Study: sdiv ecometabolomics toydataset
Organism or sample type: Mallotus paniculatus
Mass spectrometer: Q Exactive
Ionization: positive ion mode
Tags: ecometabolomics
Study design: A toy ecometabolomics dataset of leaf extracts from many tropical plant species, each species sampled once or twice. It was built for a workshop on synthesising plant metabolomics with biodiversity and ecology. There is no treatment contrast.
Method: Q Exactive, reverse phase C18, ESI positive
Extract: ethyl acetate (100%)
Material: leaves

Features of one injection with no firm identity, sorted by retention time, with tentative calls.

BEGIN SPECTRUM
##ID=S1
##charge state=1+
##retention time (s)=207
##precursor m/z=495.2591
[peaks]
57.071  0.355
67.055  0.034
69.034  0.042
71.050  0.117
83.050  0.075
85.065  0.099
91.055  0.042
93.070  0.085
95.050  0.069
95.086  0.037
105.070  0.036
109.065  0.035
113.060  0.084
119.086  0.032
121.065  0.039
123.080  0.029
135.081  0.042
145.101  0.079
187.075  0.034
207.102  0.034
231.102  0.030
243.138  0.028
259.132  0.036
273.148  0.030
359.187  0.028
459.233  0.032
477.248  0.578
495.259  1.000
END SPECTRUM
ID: Tentative composition C26H39O9+.
Peaks:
  m/z 57.071 C4H9+
  m/z 67.055 C5H7+
  m/z 69.034 C4H5O+
  m/z 71.050 C4H7O+
  m/z 83.050 C5H7O+
  m/z 85.065 C5H9O+
  m/z 91.055 C7H7+
  m/z 93.070 C7H9+
  m/z 95.050 C6H7O+
  m/z 95.086 C7H11+
  m/z 105.070 C8H9+
  m/z 109.065 C7H9O+
  m/z 113.060 C6H9O2+
  m/z 119.086 C9H11+
  m/z 121.065 C8H9O+
  m/z 123.080 C8H11O+
  m/z 135.081 C9H11O+
  m/z 145.101 C11H13+
  m/z 187.075 C12H11O2+
  m/z 207.102 C12H15O3+
  m/z 231.102 C14H15O3+
  m/z 243.138 C16H19O2+
  m/z 259.132 C16H19O3+
  m/z 273.148 C17H21O3+
  m/z 359.187 C21H27O5+
  m/z 477.248 C26H37O8+
  m/z 495.259 C26H39O9+ precursor

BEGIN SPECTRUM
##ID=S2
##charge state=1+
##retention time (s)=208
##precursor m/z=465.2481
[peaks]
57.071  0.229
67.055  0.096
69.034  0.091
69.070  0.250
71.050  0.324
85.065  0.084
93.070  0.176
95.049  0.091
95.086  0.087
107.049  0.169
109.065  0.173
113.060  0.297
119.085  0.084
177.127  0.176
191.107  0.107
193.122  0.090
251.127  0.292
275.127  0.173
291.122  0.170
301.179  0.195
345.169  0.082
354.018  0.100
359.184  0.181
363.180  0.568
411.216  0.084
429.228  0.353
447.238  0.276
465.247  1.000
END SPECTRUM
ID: Tentative composition C25H37O8+.
Peaks:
  m/z 57.071 C4H9+
  m/z 67.055 C5H7+
  m/z 69.034 C4H5O+
  m/z 69.070 C5H9+
  m/z 71.050 C4H7O+
  m/z 85.065 C5H9O+
  m/z 93.070 C7H9+
  m/z 95.049 C6H7O+
  m/z 95.086 C7H11+
  m/z 107.049 C7H7O+
  m/z 109.065 C7H9O+
  m/z 113.060 C6H9O2+
  m/z 119.085 C9H11+
  m/z 177.127 C12H17O+
  m/z 191.107 C12H15O2+
  m/z 193.122 C12H17O2+
  m/z 275.127 C16H19O4+
  m/z 291.122 C16H19O5+
  m/z 345.169 C20H25O5+
  m/z 359.184 C21H27O5+
  m/z 363.180 C20H27O6+
  m/z 411.216 C25H31O5+
  m/z 429.228 C25H33O6+
  m/z 447.238 C25H35O7+
  m/z 465.247 C25H37O8+ precursor

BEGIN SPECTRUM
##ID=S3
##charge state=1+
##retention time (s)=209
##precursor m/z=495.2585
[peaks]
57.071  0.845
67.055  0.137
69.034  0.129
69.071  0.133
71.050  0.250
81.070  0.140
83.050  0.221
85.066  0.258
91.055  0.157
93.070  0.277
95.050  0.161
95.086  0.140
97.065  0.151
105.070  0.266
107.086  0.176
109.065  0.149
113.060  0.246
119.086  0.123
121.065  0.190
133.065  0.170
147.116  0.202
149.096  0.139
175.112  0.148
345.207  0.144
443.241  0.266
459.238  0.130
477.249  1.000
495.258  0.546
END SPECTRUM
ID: Tentative composition C26H39O9+.
Peaks:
  m/z 57.071 C4H9+
  m/z 67.055 C5H7+
  m/z 69.034 C4H5O+
  m/z 69.071 C5H9+
  m/z 71.050 C4H7O+
  m/z 81.070 C6H9+
  m/z 83.050 C5H7O+
  m/z 85.066 C5H9O+
  m/z 91.055 C7H7+
  m/z 93.070 C7H9+
  m/z 95.050 C6H7O+
  m/z 95.086 C7H11+
  m/z 97.065 C6H9O+
  m/z 105.070 C8H9+
  m/z 107.086 C8H11+
  m/z 109.065 C7H9O+
  m/z 113.060 C6H9O2+
  m/z 119.086 C9H11+
  m/z 121.065 C8H9O+
  m/z 133.065 C9H9O+
  m/z 147.116 C11H15+
  m/z 149.096 C10H13O+
  m/z 175.112 C12H15O+
  m/z 345.207 C21H29O4+
  m/z 459.238 C26H35O7+
  m/z 477.249 C26H37O8+
  m/z 495.258 C26H39O9+ precursor

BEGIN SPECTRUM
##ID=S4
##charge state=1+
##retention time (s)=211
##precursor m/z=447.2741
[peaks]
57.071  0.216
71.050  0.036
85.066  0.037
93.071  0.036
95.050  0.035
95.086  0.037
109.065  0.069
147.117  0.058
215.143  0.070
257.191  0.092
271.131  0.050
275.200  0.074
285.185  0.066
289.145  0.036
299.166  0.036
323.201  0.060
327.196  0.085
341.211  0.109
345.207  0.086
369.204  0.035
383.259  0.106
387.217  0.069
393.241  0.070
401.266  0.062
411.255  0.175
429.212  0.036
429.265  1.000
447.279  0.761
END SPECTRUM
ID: Tentative formulas, best first: C27H35N4O2+ (score 0.21, explains 96%). Losses from the precursor: H2O to 429.265, 2 H2O to 411.255, CH2O2 + H2O to 383.259. Small ions: 147.117 C11H15+, 57.071 C4H9+.

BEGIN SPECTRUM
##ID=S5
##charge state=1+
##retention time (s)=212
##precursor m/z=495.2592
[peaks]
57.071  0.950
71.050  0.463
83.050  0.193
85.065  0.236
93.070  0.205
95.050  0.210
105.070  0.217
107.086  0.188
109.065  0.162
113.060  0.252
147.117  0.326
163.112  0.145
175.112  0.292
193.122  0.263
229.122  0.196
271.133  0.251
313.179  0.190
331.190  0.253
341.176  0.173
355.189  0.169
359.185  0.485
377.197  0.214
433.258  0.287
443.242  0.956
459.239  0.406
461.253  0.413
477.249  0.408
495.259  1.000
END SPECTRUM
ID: Tentative composition C26H39O9+.
Peaks:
  m/z 57.071 C4H9+
  m/z 71.050 C4H7O+
  m/z 83.050 C5H7O+
  m/z 85.065 C5H9O+
  m/z 93.070 C7H9+
  m/z 95.050 C6H7O+
  m/z 105.070 C8H9+
  m/z 107.086 C8H11+
  m/z 109.065 C7H9O+
  m/z 113.060 C6H9O2+
  m/z 147.117 C11H15+
  m/z 163.112 C11H15O+
  m/z 175.112 C12H15O+
  m/z 193.122 C12H17O2+
  m/z 229.122 C15H17O2+
  m/z 271.133 C17H19O3+
  m/z 313.179 C20H25O3+
  m/z 331.190 C20H27O4+
  m/z 359.185 C21H27O5+
  m/z 377.197 C21H29O6+
  m/z 433.258 C25H37O6+
  m/z 459.239 C26H35O7+
  m/z 477.249 C26H37O8+
  m/z 495.259 C26H39O9+ precursor

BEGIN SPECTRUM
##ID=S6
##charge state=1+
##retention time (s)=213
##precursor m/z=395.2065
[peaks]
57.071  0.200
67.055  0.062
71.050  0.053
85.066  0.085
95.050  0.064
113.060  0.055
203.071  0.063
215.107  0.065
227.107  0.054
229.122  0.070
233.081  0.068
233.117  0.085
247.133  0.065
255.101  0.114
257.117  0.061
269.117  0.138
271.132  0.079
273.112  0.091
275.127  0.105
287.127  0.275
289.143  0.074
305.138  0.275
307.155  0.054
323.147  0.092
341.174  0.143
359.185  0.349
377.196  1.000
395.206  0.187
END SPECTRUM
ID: C21H31O7+; most likely C21H30O7 as [M+H]+. No structure assigned.
Peaks:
  m/z 57.071 C4H9+
  m/z 67.055 C5H7+
  m/z 71.050 C4H7O+
  m/z 85.066 C5H9O+
  m/z 95.050 C6H7O+
  m/z 113.060 C6H9O2+
  m/z 203.071 C12H11O3+
  m/z 215.107 C14H15O2+
  m/z 229.122 C15H17O2+
  m/z 233.081 C13H13O4+
  m/z 233.117 C14H17O3+
  m/z 247.133 C15H19O3+
  m/z 275.127 C16H19O4+
  m/z 289.143 C17H21O4+
  m/z 305.138 C17H21O5+
  m/z 307.155 C17H23O5+
  m/z 341.174 C21H25O4+
  m/z 359.185 C21H27O5+
  m/z 377.196 C21H29O6+
  m/z 395.206 C21H31O7+ precursor

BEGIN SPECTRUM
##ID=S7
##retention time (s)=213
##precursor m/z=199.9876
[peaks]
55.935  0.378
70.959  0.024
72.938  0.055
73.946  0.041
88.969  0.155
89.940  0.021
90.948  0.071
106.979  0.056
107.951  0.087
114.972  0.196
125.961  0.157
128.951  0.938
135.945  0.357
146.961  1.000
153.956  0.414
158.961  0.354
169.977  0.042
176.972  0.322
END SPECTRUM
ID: Reads as inorganic or metal-containing ion.

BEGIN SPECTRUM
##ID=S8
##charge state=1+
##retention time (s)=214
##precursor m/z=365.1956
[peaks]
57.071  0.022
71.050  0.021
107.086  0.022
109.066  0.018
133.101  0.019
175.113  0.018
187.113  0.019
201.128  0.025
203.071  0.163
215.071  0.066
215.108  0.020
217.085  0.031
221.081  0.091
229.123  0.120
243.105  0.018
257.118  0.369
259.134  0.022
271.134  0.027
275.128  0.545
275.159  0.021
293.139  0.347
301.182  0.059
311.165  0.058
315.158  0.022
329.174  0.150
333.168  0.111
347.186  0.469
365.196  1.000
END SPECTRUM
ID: C20H29O6+; most likely C20H28O6 as [M+H]+. No structure assigned.
Peaks:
  m/z 107.086 C8H11+
  m/z 201.128 C14H17O+
  m/z 203.071 C12H11O3+
  m/z 221.081 C12H13O4+
  m/z 229.123 C15H17O2+
  m/z 259.134 C16H19O3+
  m/z 271.134 C17H19O3+
  m/z 275.128 C16H19O4+
  m/z 293.139 C16H21O5+
  m/z 301.182 C19H25O3+
  m/z 311.165 C20H23O3+
  m/z 329.174 C20H25O4+
  m/z 347.186 C20H27O5+
  m/z 365.196 C20H29O6+ precursor

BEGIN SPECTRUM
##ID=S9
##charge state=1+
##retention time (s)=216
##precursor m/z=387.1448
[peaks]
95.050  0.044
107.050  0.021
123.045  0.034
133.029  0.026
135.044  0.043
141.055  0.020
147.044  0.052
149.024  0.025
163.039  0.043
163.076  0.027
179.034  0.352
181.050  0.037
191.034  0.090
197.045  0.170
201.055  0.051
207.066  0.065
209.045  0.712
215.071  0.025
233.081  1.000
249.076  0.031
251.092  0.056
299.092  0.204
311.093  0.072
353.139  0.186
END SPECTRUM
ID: C21H23O7+; most likely C21H22O7 as [M+H]+. No structure assigned.
Peaks:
  m/z 95.050 C6H7O+
  m/z 135.044 C8H7O2+
  m/z 147.044 C9H7O2+
  m/z 163.039 C9H7O3+
  m/z 179.034 C9H7O4+
  m/z 191.034 C10H7O4+
  m/z 197.045 C9H9O5+
  m/z 201.055 C12H9O3+
  m/z 207.066 C11H11O4+
  m/z 209.045 C10H9O5+
  m/z 233.081 C13H13O4+
  m/z 251.092 C13H15O5+
  m/z 299.092 C17H15O5+
  m/z 311.093 C18H15O5+
Structure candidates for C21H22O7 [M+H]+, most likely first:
  C=C(C)C(Cc1c(O)cc(OC)c(C(=O)C=Cc2ccc(O)cc2)c1O)OO (in silico) (0.13)
  something else (0.87)

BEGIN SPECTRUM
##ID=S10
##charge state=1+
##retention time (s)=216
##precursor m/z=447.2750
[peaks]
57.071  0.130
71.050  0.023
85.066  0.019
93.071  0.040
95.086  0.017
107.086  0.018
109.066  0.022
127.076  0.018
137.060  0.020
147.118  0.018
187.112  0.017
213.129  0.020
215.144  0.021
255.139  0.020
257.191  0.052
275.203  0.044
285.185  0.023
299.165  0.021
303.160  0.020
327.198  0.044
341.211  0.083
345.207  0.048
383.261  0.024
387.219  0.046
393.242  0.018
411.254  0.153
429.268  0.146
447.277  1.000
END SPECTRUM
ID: C26H39O6+; most likely C26H38O6 as [M+H]+. No structure assigned.
Peaks:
  m/z 57.071 C4H9+
  m/z 71.050 C4H7O+
  m/z 85.066 C5H9O+
  m/z 93.071 C7H9+
  m/z 95.086 C7H11+
  m/z 107.086 C8H11+
  m/z 109.066 C7H9O+
  m/z 127.076 C7H11O2+
  m/z 137.060 C8H9O2+
  m/z 147.118 C11H15+
  m/z 187.112 C13H15O+
  m/z 213.129 C15H17O+
  m/z 215.144 C15H19O+
  m/z 255.139 C17H19O2+
  m/z 257.191 C18H25O+
  m/z 285.185 C19H25O2+
  m/z 299.165 C19H23O3+
  m/z 303.160 C18H23O4+
  m/z 327.198 C21H27O3+
  m/z 341.211 C22H29O3+
  m/z 345.207 C21H29O4+
  m/z 383.261 C25H35O3+
  m/z 387.219 C23H31O5+
  m/z 393.242 C26H33O3+
  m/z 411.254 C26H35O4+
  m/z 447.277 C26H39O6+ precursor

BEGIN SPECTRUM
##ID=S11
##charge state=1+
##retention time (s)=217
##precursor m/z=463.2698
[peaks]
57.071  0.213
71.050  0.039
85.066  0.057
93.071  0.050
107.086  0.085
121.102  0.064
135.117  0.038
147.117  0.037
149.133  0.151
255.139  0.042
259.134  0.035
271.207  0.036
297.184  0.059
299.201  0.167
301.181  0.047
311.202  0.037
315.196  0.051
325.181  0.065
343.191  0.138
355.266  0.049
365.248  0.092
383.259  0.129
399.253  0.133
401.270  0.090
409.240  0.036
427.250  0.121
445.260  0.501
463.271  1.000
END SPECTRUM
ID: Tentative composition C26H39O7+.
Peaks:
  m/z 57.071 C4H9+
  m/z 71.050 C4H7O+
  m/z 85.066 C5H9O+
  m/z 93.071 C7H9+
  m/z 107.086 C8H11+
  m/z 121.102 C9H13+
  m/z 135.117 C10H15+
  m/z 147.117 C11H15+
  m/z 149.133 C11H17+
  m/z 255.139 C17H19O2+
  m/z 259.134 C16H19O3+
  m/z 271.207 C19H27O+
  m/z 297.184 C20H25O2+
  m/z 299.201 C20H27O2+
  m/z 301.181 C19H25O3+
  m/z 311.202 C21H27O2+
  m/z 315.196 C20H27O3+
  m/z 343.191 C21H27O4+
  m/z 365.248 C25H33O2+
  m/z 383.259 C25H35O3+
  m/z 399.253 C25H35O4+
  m/z 401.270 C25H37O4+
  m/z 409.240 C26H33O4+
  m/z 427.250 C26H35O5+
  m/z 445.260 C26H37O6+
  m/z 463.271 C26H39O7+ precursor

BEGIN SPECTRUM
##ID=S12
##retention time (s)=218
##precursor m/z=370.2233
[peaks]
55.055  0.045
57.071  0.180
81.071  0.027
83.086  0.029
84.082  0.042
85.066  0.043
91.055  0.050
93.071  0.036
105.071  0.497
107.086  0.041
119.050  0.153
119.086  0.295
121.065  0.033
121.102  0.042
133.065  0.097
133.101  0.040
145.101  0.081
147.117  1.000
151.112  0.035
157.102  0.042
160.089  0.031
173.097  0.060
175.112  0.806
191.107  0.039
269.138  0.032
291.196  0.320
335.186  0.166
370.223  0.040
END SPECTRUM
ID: C19H32NO6+; most likely C19H28O6 as [M+NH4]+. No structure assigned. This scan alone may not settle the call.
Peaks:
  m/z 55.055 C4H7+
  m/z 57.071 C4H9+
  m/z 85.066 C5H9O+
  m/z 91.055 C7H7+
  m/z 105.071 C8H9+
  m/z 107.086 C8H11+
  m/z 119.050 C8H7O+
  m/z 119.086 C9H11+
  m/z 121.102 C9H13+
  m/z 133.065 C9H9O+
  m/z 133.101 C10H13+
  m/z 145.101 C11H13+
  m/z 147.117 C11H15+
  m/z 157.102 C12H13+
  m/z 173.097 C12H13O+
  m/z 175.112 C12H15O+
  m/z 291.196 C18H27O3+
  m/z 335.186 C19H27O5+
  m/z 370.223 C19H32NO6+ precursor

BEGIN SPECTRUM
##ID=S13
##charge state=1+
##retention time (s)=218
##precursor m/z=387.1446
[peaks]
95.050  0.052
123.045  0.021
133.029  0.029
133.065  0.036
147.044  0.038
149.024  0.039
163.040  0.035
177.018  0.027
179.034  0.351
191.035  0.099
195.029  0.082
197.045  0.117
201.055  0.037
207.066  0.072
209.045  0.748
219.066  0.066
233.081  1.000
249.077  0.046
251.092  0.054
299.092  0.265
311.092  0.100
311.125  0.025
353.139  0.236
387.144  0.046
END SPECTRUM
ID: C21H23O7+; most likely C21H22O7 as [M+H]+. No structure assigned.
Peaks:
  m/z 95.050 C6H7O+
  m/z 179.034 C9H7O4+
  m/z 191.035 C10H7O4+
  m/z 195.029 C9H7O5+
  m/z 197.045 C9H9O5+
  m/z 207.066 C11H11O4+
  m/z 209.045 C10H9O5+
  m/z 219.066 C12H11O4+
  m/z 233.081 C13H13O4+
  m/z 249.077 C13H13O5+
  m/z 251.092 C13H15O5+
  m/z 299.092 C17H15O5+
  m/z 311.092 C18H15O5+
  m/z 387.144 C21H23O7+ precursor
Structure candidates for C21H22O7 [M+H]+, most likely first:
  C=C(C)C(Cc1c(O)cc(OC)c(C(=O)C=Cc2ccc(O)cc2)c1O)OO (in silico) (0.13)
  something else (0.87)

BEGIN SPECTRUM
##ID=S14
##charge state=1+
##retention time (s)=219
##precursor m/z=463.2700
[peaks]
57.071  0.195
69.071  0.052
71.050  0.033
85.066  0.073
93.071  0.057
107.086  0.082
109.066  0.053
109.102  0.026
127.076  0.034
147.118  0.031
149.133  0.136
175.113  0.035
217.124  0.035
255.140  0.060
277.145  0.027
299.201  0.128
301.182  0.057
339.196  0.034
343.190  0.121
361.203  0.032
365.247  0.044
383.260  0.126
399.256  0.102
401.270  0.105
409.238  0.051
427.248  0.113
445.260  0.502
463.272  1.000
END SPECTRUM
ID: Ion formula C26H39O7+; adduct and structure open. This scan alone may not settle the call.
Peaks:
  m/z 57.071 C4H9+
  m/z 69.071 C5H9+
  m/z 71.050 C4H7O+
  m/z 85.066 C5H9O+
  m/z 93.071 C7H9+
  m/z 107.086 C8H11+
  m/z 109.066 C7H9O+
  m/z 109.102 C8H13+
  m/z 127.076 C7H11O2+
  m/z 147.118 C11H15+
  m/z 149.133 C11H17+
  m/z 175.113 C12H15O+
  m/z 217.124 C14H17O2+
  m/z 255.140 C17H19O2+
  m/z 277.145 C16H21O4+
  m/z 299.201 C20H27O2+
  m/z 301.182 C19H25O3+
  m/z 343.190 C21H27O4+
  m/z 361.203 C21H29O5+
  m/z 365.247 C25H33O2+
  m/z 383.260 C25H35O3+
  m/z 399.256 C25H35O4+
  m/z 401.270 C25H37O4+
  m/z 409.238 C26H33O4+
  m/z 427.248 C26H35O5+
  m/z 445.260 C26H37O6+
  m/z 463.272 C26H39O7+ precursor

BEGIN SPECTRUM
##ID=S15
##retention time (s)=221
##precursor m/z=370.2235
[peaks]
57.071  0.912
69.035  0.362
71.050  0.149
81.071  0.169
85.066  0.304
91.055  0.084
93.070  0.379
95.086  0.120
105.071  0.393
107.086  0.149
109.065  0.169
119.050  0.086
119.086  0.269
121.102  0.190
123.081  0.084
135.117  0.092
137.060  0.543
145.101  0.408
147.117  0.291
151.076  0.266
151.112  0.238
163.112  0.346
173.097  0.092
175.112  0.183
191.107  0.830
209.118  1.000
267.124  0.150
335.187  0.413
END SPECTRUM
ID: C19H32NO6+; most likely C19H28O6 as [M+NH4]+. No structure assigned. This scan alone may not settle the call.
Peaks:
  m/z 57.071 C4H9+
  m/z 69.035 C4H5O+
  m/z 71.050 C4H7O+
  m/z 81.071 C6H9+
  m/z 85.066 C5H9O+
  m/z 91.055 C7H7+
  m/z 93.070 C7H9+
  m/z 95.086 C7H11+
  m/z 105.071 C8H9+
  m/z 107.086 C8H11+
  m/z 109.065 C7H9O+
  m/z 119.050 C8H7O+
  m/z 119.086 C9H11+
  m/z 121.102 C9H13+
  m/z 123.081 C8H11O+
  m/z 135.117 C10H15+
  m/z 137.060 C8H9O2+
  m/z 145.101 C11H13+
  m/z 147.117 C11H15+
  m/z 151.076 C9H11O2+
  m/z 151.112 C10H15O+
  m/z 163.112 C11H15O+
  m/z 173.097 C12H13O+
  m/z 175.112 C12H15O+
  m/z 191.107 C12H15O2+
  m/z 209.118 C12H17O3+
  m/z 267.124 C14H19O5+
  m/z 335.187 C19H27O5+

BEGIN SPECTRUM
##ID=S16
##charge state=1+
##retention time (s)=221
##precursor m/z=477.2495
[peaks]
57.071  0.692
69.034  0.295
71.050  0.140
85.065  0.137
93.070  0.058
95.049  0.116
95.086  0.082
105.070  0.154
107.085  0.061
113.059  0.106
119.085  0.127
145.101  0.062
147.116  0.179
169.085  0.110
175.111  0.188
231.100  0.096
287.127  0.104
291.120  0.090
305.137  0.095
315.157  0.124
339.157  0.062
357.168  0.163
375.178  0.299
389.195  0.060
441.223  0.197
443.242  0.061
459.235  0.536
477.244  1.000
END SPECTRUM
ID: Small ions: 119.085 C9H11+, 107.085 C8H11+, 105.070 C8H9+, 95.086 C7H11+, 93.070 C7H9+, 71.050 C4H7O+, 69.034 C4H5O+, 57.071 C4H9+.

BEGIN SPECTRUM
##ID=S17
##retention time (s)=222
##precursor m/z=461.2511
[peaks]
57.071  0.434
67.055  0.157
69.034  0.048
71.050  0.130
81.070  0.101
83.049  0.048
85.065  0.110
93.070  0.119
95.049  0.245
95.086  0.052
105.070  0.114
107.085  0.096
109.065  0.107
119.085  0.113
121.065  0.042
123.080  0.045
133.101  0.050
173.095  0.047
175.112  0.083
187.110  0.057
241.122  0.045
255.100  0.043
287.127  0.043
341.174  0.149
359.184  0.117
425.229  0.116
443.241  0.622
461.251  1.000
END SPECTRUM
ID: Tentative formulas, best first: C24H38NaO7+ (score 0.66, explains 100%); C21H37N2O9+ (score 0.22, explains 97%). Top candidate: [M+Na]+ of C24H38O7. Assuming C24H38NaO7+: main product ions: 443.241 C24H36NaO6+, 359.184 C19H28NaO5+, 287.127 C15H20NaO4+, 255.100 C14H16NaO3+, 241.122 C16H17O2+, 187.110 C11H16NaO+, 175.112 C12H15O+, 133.101 C10H13+, 121.065 C8H9O+, 119.085 C9H11+, 109.065 C7H9O+, 107.085 C8H11+, 105.070 C8H9+, 95.086 C7H11+, 95.049 C6H7O+, 93.070 C7H9+, 85.065 C5H9O+, 83.049 C5H7O+, 81.070 C6H9+, 71.050 C4H7O+, 69.034 C4H5O+, 67.055 C5H7+, 57.071 C4H9+. Losses from the precursor: H2O to 443.241, 2 H2O to 425.229.

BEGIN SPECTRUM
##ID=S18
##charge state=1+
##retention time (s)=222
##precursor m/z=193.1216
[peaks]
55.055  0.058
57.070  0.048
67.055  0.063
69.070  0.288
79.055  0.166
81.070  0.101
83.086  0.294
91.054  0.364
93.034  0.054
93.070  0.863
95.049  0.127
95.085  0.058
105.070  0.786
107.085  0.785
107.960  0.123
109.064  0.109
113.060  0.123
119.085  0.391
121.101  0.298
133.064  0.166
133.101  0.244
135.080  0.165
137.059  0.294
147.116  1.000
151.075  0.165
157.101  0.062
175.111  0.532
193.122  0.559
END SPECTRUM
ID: Ion formula C12H17O2+; adduct and structure open.
Peaks:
  m/z 55.055 C4H7+
  m/z 57.070 C4H9+
  m/z 67.055 C5H7+
  m/z 69.070 C5H9+
  m/z 79.055 C6H7+
  m/z 81.070 C6H9+
  m/z 83.086 C6H11+
  m/z 91.054 C7H7+
  m/z 93.034 C6H5O+
  m/z 93.070 C7H9+
  m/z 95.049 C6H7O+
  m/z 95.085 C7H11+
  m/z 105.070 C8H9+
  m/z 107.085 C8H11+
  m/z 109.064 C7H9O+
  m/z 113.060 C6H9O2+
  m/z 119.085 C9H11+
  m/z 121.101 C9H13+
  m/z 133.064 C9H9O+
  m/z 133.101 C10H13+
  m/z 135.080 C9H11O+
  m/z 137.059 C8H9O2+
  m/z 151.075 C9H11O2+
  m/z 157.101 C12H13+
  m/z 193.122 C12H17O2+ precursor

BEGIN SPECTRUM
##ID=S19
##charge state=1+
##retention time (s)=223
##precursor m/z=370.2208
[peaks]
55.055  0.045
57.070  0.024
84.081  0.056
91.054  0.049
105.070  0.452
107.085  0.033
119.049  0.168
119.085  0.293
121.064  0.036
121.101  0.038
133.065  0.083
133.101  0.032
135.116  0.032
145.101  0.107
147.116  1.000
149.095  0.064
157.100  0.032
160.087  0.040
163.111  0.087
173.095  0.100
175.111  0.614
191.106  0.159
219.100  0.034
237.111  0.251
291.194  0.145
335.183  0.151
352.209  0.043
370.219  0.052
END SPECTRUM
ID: Tentative composition C19H32NO6+. This scan alone may not settle the call.
